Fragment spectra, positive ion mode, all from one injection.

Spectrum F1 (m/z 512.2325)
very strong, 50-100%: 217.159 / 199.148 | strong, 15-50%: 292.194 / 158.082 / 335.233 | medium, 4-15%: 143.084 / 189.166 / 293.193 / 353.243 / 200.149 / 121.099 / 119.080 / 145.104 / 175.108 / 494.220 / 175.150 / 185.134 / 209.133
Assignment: Ion formula probably C25H35N3NaO7+. This ion alone may not settle the call. Confidence 0.65. tR 229 s.
Peaks: m/z 119.080 C4H11N2O2+; m/z 158.082 C7H12NO3+; m/z 185.134 C14H17+; m/z 199.148 C15H19+; m/z 209.133 C16H17+; m/z 217.159 C15H21O+; m/z 494.220 C25H33N3NaO6+ (loss of H2O)

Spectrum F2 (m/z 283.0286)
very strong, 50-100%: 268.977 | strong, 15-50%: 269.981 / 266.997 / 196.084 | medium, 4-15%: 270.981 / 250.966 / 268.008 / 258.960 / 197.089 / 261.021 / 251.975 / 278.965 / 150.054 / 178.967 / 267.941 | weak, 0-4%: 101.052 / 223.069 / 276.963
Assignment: Reads as inorganic or metal-containing ion. A better scan would help confirm this. Confidence 0.72. tR 221 s.

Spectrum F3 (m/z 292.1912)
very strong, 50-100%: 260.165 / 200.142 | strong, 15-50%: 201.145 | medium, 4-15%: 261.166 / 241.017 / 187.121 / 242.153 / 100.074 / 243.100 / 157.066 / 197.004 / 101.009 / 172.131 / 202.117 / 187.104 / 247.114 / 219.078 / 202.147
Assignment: Precursor loses CH4O to 260.165. Formula candidates: C17H26NO3+ 0.71. The first would be C17H25NO3 as [M+H]+. If C17H26NO3+: fragment formulas: 260.165 C16H22NO2+, 242.153 C16H20NO+, 200.142 C14H18N+, 157.066 C11H9O+, 100.074 C5H10NO+. tR 202 s.

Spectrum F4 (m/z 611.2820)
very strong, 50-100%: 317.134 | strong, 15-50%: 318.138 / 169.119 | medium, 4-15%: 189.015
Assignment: Ion formula probably C32H44NaO10+. Confidence 0.81. tR 270 s.
Peaks: m/z 169.119 C8H18NaO2+; m/z 189.015 C8H6NaO4+

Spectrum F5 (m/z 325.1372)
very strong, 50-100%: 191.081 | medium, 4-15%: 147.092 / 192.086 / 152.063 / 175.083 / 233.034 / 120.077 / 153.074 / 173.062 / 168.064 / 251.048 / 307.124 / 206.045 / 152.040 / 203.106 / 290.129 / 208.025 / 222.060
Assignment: [M+H]+ of C15H20N2O6; a weak lead is Quinoxalinedione + 2Methyl +, Cc1cc2[nH]c(=O)c(=O)n(CC(O)C(O)C(O)CO)c2cc1C or something close to it. Confidence 0.52. tR 162 s.
Peaks: m/z 147.092 C9H11N2+; m/z 153.074 C5H13O5+; m/z 168.064 C8H10NO3+; m/z 191.081 C10H11N2O2+; m/z 203.106 C13H15O2+; m/z 206.045 C10H8NO4+; m/z 208.025 C9H6NO5+
Possible structures for C15H20N2O6 [M+H]+ (probability): Quinoxalinedione + 2Methyl +, Cc1cc2[nH]c(=O)c(=O)n(CC(O)C(O)C(O)CO)c2cc1C 0.47; other 0.53

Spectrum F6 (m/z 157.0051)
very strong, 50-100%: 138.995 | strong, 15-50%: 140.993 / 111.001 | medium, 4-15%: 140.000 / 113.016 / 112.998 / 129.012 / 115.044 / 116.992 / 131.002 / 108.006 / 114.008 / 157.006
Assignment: Likely formula C7H5ClO2 ([M+H]+, ion C7H6ClO2+). Confidence 0.87. tR 239 s.
Peaks: m/z 111.001 C6H4Cl+ (loss of CH2O2); m/z 113.016 C6H6Cl+ (loss of CO2); m/z 138.995 C7H4ClO+ (loss of H2O); m/z 157.006 C7H6ClO2+ (precursor)
Possible structures for C7H5ClO2 [M+H]+ (probability): 4-Chlorobenzoic acid, O=C(O)c1ccc(Cl)cc1 0.41; 2-Chlorobenzoic acid, O=C(O)c1ccccc1Cl 0.29; 3-Chlorobenzoic acid, O=C(O)c1cccc(Cl)c1 0.09; other 0.21

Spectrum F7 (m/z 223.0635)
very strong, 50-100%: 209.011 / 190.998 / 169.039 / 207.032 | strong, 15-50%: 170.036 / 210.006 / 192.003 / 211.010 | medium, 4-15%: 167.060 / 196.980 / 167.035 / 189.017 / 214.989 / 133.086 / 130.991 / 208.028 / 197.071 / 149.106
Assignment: Reads as metal adduct ion. Confidence 0.67. tR 189 s.

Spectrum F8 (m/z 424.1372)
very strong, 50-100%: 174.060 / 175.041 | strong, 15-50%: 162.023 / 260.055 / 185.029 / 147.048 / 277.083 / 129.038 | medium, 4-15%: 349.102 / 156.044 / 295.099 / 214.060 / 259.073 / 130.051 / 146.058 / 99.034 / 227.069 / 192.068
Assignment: Precursor loses C2H5NO2 to 349.102. Formula candidates: C15H26N3O9S+ 0.26. tR 26 s.

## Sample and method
Source given for the study: animalia
Mass spectrometer: maXis
Preparation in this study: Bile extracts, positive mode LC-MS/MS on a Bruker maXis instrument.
Material: bile
Method: positive mode LC-MS/MS, maXis
Data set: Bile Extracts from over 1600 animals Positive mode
